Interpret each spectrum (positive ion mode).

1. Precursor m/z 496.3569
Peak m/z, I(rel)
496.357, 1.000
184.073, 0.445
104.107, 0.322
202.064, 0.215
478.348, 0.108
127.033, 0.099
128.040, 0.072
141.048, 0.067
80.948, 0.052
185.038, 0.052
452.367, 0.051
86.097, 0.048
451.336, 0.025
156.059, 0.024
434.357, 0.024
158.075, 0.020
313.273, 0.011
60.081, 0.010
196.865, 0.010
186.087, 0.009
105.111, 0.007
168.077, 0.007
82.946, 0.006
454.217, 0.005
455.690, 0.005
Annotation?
Neutral losses: H2O to 478.348. Fragments with one fitting formula: 104.107 C5H14NO+, 86.097 C5H12N+. Observed at 14.5 min.

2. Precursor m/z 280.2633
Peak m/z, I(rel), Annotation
263.237, 1.000, C18H31O+ (NH3 lost)
150.027, 0.765, 
149.023, 0.754, 
280.263, 0.658, C18H34NO+ precursor
245.226, 0.645, C18H29+ (H2O + NH3 lost)
95.086, 0.565, C7H11+ (C11H23NO lost)
109.102, 0.515, C8H13+ (C10H21NO lost)
81.070, 0.399, C6H9+ (C12H25NO lost)
97.102, 0.369, C7H13+ (C11H21NO lost)
123.117, 0.366, C9H15+ (C9H19NO lost)
83.086, 0.333, C6H11+ (C12H23NO lost)
69.071, 0.291, C5H9+
135.117, 0.283, C10H15+ (C8H19NO lost)
57.071, 0.231, C4H9+
121.101, 0.225, C9H13+ (C9H21NO lost)
163.148, 0.223, C12H19+ (C6H15NO lost)
137.132, 0.201, C10H17+ (C8H17NO lost)
147.117, 0.199, C11H15+ (C7H19NO lost)
114.092, 0.183, C6H12NO+ (C12H22 lost)
165.164, 0.183, C12H21+ (C6H13NO lost)
149.132, 0.179, C11H17+ (C7H17NO lost)
67.055, 0.174, C5H7+
161.132, 0.158, 
175.148, 0.156, 
151.148, 0.147, C11H19+ (C7H15NO lost)
111.081, 0.146, C7H11O+ (C11H23N lost)
142.122, 0.146, C8H16NO+ (C10H18 lost)
111.117, 0.143, C8H15+ (C10H19NO lost)
128.107, 0.132, C7H14NO+ (C11H20 lost)
164.921, 0.130, 
133.101, 0.129, C10H13+ (C8H21NO lost)
184.170, 0.117, C11H22NO+ (C7H12 lost)
170.154, 0.112, C10H20NO+ (C8H14 lost)
179.180, 0.112, C13H23+ (C5H11NO lost)
125.096, 0.106, C8H13O+ (C10H21N lost)
100.076, 0.105, C5H10NO+ (C13H24 lost)
Best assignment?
Likely the lipid FA 18:2 amide (C18H33NO, [M+H]+). (p = 0.81). Observed at 14.5 min.

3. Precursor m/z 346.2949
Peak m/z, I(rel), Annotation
237.221, 1.000, C16H29O+ (C3H11NO3 lost)
311.258, 0.977, 
219.210, 0.827, C16H27+ (C3H13NO4 lost)
135.117, 0.596, C10H15+
121.101, 0.593, C9H13+
81.070, 0.502, C6H9+
95.086, 0.386, C7H11+
97.102, 0.382, C7H13+
83.086, 0.381, C6H11+
109.102, 0.295, C8H13+
149.132, 0.234, C11H17+ (C8H23NO4 lost)
123.117, 0.226, C9H15+
137.133, 0.218, C10H17+
163.148, 0.195, C12H19+ (C7H21NO4 lost)
69.071, 0.122, C5H9+
111.081, 0.101, C7H11O+
111.117, 0.091, C8H15+
57.071, 0.076, C4H9+
107.086, 0.074, C8H11+
67.055, 0.057, C5H7+
97.065, 0.055, C6H9O+
295.209, 0.053, 
84.901, 0.053, 
138.890, 0.050, 
Annotation?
Likely formula C19H36O4 ([M+NH4]+, ion C19H40NO4+). (p = 0.97). Observed at 14.5 min.

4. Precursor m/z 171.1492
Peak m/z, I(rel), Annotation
171.149, 1.000, C9H19N2O+ precursor
89.071, 0.451, C3H9N2O+ (C6H10 lost)
72.045, 0.192, C3H6NO+ (C6H13N lost)
83.086, 0.075, C6H11+ (C3H8N2O lost)
125.096, 0.043, C8H13O+ (CH6N2 lost)
69.071, 0.039, C5H9+ (C4H10N2O lost)
135.117, 0.037, 
153.091, 0.036, 
107.086, 0.034, C8H11+ (CH8N2O lost)
95.086, 0.033, C7H11+ (C2H8N2O lost)
55.055, 0.030, C4H7+ (C5H12N2O lost)
153.127, 0.029, 
97.102, 0.025, C7H13+ (C2H6N2O lost)
93.070, 0.024, C7H9+ (C2H10N2O lost)
97.065, 0.019, C6H9O+ (C3H10N2 lost)
111.081, 0.017, 
109.101, 0.017, 
111.044, 0.016, 
71.050, 0.016, 
57.071, 0.014, 
81.070, 0.013, 
135.080, 0.012, 
79.055, 0.011, 
57.034, 0.011, 
67.055, 0.010, 
125.060, 0.009, 
58.066, 0.008, 
99.045, 0.005, 
Which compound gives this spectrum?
[M+H]+ of C9H18N2O; a weak lead is 3-Cyclohexyl-1,1-dimethylurea, CN(C)C(=O)NC1CCCCC1 or something close to it. (p = 0.54). Observed at 14.5 min.
Candidates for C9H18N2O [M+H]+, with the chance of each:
  3-Cyclohexyl-1,1-dimethylurea, CN(C)C(=O)NC1CCCCC1 0.31
  none of these 0.69

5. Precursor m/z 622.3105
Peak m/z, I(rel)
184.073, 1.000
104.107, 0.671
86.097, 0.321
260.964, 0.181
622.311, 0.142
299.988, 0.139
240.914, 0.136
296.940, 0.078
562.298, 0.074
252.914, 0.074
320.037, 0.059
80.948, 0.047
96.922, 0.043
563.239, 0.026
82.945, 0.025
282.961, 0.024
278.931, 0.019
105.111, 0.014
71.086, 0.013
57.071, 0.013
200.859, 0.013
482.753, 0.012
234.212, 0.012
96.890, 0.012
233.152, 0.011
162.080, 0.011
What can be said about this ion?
Fragments with one fitting formula: 104.107 C5H14NO+, 86.097 C5H12N+. Observed at 14.7 min.

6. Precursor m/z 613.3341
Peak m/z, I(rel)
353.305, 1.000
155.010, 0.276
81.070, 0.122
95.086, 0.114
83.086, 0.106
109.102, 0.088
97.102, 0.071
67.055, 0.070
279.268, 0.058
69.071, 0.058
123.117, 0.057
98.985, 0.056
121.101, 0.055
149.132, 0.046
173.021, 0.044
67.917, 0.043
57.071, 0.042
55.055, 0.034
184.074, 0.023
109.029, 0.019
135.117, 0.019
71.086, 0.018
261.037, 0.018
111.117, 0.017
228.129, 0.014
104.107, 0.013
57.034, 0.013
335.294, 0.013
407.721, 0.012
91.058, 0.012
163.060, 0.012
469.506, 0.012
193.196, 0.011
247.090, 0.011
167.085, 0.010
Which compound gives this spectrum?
Ion formula C28H54O12P+; adduct and structure open. Observed at 14.4 min.

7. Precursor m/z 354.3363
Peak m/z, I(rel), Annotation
262.225, 1.000, 
244.214, 0.948, 
81.070, 0.594, C6H9+
95.086, 0.547, C7H11+
121.101, 0.481, C9H13+
60.045, 0.470, 
107.086, 0.372, C8H11+
93.070, 0.356, C7H9+
178.167, 0.338, 
109.102, 0.335, C8H13+
135.117, 0.322, C10H15+
67.055, 0.317, C5H7+
122.105, 0.305, 
336.326, 0.302, 
69.071, 0.258, C5H9+
136.120, 0.257, 
57.071, 0.241, C4H9+
234.230, 0.235, 
177.164, 0.227, C13H21+ (C9H23NO2 lost)
96.089, 0.222, 
83.086, 0.211, C6H11+
220.214, 0.204, 
149.133, 0.197, C11H17+
164.152, 0.193, 
147.117, 0.192, C11H15+
133.101, 0.191, C10H13+
174.136, 0.189, 
163.148, 0.179, C12H19+ (C10H25NO2 lost)
150.136, 0.176, 
108.089, 0.175, 
79.055, 0.172, C6H7+
85.065, 0.169, C5H9O+
82.074, 0.169, 
261.221, 0.164, 
131.086, 0.160, C10H11+
132.089, 0.155, 
Annotation?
Tentative composition C22H44NO2+. (p = 0.58). Observed at 14.4 min.

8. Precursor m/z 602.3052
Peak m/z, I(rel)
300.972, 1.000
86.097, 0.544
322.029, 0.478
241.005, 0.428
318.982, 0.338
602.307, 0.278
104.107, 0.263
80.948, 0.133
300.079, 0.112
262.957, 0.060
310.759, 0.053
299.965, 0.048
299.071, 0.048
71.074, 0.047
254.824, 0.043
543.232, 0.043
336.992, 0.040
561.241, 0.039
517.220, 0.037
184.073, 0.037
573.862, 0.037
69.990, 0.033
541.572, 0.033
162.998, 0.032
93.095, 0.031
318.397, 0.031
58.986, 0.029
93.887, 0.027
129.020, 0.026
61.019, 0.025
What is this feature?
Fragments with one fitting formula: 104.107 C5H14NO+, 86.097 C5H12N+. Observed at 14.7 min.

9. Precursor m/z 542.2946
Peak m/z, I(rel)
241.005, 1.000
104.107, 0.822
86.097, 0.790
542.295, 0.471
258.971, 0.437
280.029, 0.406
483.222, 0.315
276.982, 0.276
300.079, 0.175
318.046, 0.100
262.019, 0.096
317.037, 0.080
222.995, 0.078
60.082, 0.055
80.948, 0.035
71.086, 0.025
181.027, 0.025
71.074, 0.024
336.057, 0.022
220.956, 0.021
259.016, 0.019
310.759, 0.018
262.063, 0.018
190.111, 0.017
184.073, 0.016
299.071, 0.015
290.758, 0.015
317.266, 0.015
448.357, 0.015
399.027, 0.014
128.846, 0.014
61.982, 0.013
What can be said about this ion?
Neutral losses: C3H9N to 483.222. Fragments with one fitting formula: 104.107 C5H14NO+, 86.097 C5H12N+. Observed at 14.7 min.

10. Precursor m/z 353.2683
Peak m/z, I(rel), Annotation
261.221, 1.000, C18H29O+ (C3H8O3 lost)
243.211, 0.841, C18H27+ (C3H10O4 lost)
121.101, 0.788, C9H13+
81.071, 0.549, C6H9+
177.164, 0.520, C13H21+ (C8H16O4 lost)
95.086, 0.456, C7H11+
135.117, 0.451, C10H15+
107.086, 0.415, C8H11+
93.070, 0.414, C7H9+
109.102, 0.362, C8H13+
163.148, 0.344, C12H19+ (C9H18O4 lost)
67.055, 0.328, C5H7+
80.948, 0.318, 
149.133, 0.316, C11H17+
159.117, 0.278, C12H15+ (C9H22O4 lost)
173.132, 0.275, C13H17+ (C8H20O4 lost)
57.071, 0.242, C4H9+
79.055, 0.226, C6H7+
131.086, 0.224, C10H11+
90.055, 0.222, 
133.101, 0.222, C10H13+
233.226, 0.214, C17H29+ (C4H8O4 lost)
123.117, 0.212, C9H15+
83.086, 0.207, C6H11+
85.065, 0.207, C5H9O+
219.211, 0.204, C16H27+ (C5H10O4 lost)
145.101, 0.194, C11H13+
147.117, 0.176, C11H15+
119.086, 0.169, C9H11+
71.086, 0.168, C5H11+
163.112, 0.161, C11H15O+ (C10H22O3 lost)
149.096, 0.158, C10H13O+
85.102, 0.153, C6H13+
99.081, 0.151, C6H11O+
137.133, 0.146, C10H17+
105.070, 0.087, C8H9+
Annotation?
Tentatively the lipid MG 18:3 (C21H36O4, [M+H]+). (p = 0.81). Observed at 14.7 min.

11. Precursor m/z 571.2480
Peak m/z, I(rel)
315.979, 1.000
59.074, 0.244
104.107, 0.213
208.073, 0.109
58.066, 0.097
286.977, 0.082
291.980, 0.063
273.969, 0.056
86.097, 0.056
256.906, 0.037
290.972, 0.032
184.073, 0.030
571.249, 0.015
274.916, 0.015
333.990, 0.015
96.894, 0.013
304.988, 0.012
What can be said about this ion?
Fragments with one fitting formula: 104.107 C5H14NO+, 86.097 C5H12N+. Observed at 14.7 min.

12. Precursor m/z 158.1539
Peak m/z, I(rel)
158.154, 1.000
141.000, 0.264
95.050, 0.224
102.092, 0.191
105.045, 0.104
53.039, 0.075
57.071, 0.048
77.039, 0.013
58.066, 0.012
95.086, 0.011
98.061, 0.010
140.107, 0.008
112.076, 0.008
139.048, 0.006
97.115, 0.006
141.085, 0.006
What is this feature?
Likely formula C9H19NO ([M+H]+, ion C9H20NO+). Observed at 14.6 min.

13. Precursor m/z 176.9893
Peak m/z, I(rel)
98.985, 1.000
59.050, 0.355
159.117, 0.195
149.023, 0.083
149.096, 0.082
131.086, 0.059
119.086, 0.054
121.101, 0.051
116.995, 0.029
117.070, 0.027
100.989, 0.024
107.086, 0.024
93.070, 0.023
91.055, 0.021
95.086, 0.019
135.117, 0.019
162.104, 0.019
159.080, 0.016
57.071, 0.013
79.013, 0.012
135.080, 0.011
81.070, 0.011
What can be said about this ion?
No annotation. Observed at 14.6 min.

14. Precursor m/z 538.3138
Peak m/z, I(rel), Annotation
353.305, 1.000, 
88.040, 0.540, C3H6NO2+
106.050, 0.309, C3H8NO3+
184.073, 0.285, C5H15NO4P+
155.010, 0.260, C3H8O5P+
279.267, 0.135, 
60.045, 0.120, C2H6NO+
366.299, 0.116, 
173.021, 0.110, C3H10O6P+
109.101, 0.102, C8H13+
97.101, 0.089, C7H13+
95.086, 0.084, C7H11+
299.061, 0.082, 
81.070, 0.081, C6H9+
185.077, 0.079, 
98.984, 0.070, H4O4P+
301.059, 0.069, 
69.070, 0.068, C5H9+
91.058, 0.041, 
83.086, 0.039, 
80.948, 0.038, 
186.078, 0.037, 
167.055, 0.037, 
104.107, 0.034, 
121.101, 0.029, 
111.117, 0.026, 
300.061, 0.025, 
67.055, 0.025, 
261.258, 0.024, 
135.116, 0.024, 
57.071, 0.022, 
492.874, 0.022, 
55.055, 0.020, 
169.052, 0.018, 
86.097, 0.018, 
118.121, 0.018, 
Best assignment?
Ion formula C25H49NO9P+; adduct and structure open. Likely class: Glycerophospholipids. (p = 1.00). Observed at 14.5 min.

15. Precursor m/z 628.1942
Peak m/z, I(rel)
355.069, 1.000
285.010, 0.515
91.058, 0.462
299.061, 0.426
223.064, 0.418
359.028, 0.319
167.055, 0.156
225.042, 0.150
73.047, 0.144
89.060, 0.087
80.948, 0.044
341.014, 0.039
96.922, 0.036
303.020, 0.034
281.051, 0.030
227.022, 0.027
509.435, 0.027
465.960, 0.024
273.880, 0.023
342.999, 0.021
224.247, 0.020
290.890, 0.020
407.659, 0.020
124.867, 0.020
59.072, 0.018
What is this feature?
Reads as siloxane background ion. (p = 0.95). Observed at 14.5 min.

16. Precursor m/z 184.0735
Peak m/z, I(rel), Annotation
184.073, 1.000, C5H15NO4P+ precursor
86.097, 0.261, C5H12N+ (H3PO4 lost)
125.000, 0.125, C2H6O4P+ (C3H9N lost)
60.082, 0.059, C3H10N+ (C2H5O4P lost)
166.123, 0.015, 
95.086, 0.007, 
166.087, 0.007, 
81.070, 0.006, 
57.034, 0.006, 
166.131, 0.005, 
107.086, 0.005, 
Best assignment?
Ion formula C5H15NO4P+; adduct and structure open. (p = 1.00). Observed at 14.5 min.
Candidates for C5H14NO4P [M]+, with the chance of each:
  Phosphocholine, C[N+](C)(C)CCOP(=O)([O-])O 0.47
  none of these 0.53

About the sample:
Species named by the depositors: Bathymodiolus antarcticus|1684310
MS platform: Q Exactive
Preparation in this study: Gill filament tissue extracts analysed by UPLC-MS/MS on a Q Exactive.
Sample metadata: material: gill filament
Project: MetaboLights MTBLS746 - GNPS Spatial metabolomics of in situ, host-microbe interactions (UPLC-MS/MS assay)
MassIVE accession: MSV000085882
